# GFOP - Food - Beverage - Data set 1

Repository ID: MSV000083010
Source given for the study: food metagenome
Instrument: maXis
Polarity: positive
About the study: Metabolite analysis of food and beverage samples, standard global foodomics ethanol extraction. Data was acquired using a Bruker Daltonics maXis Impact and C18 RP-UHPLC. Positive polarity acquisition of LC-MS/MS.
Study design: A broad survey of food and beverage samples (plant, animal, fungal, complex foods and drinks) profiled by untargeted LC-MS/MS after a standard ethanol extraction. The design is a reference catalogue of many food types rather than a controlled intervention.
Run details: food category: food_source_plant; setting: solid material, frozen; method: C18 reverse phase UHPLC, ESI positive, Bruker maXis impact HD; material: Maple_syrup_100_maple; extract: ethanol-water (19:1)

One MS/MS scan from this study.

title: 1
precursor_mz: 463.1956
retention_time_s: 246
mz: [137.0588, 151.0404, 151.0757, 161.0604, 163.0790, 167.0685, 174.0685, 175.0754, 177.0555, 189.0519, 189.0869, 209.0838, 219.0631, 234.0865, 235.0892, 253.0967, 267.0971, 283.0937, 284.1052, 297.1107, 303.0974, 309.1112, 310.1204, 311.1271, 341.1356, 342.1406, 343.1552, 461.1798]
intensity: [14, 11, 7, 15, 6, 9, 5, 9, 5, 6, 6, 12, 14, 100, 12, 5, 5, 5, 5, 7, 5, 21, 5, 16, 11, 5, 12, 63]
Best ion formula, uncertain: C22H32NaO9+. This ion alone may not settle the call.
Annotated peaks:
  137.0588 C6H10NaO2+
  151.0404 C8H7O3+
  151.0757 C9H11O2+
  161.0604 C10H9O2+
  167.0685 C7H12NaO3+
  175.0754 C11H11O2+
  177.0555 C10H9O3+
  219.0631 C10H12NaO4+
  234.0865 C11H15NaO4+•
  297.1107 C16H18NaO4+
  311.1271 C17H20NaO4+
  343.1552 C20H23O5+
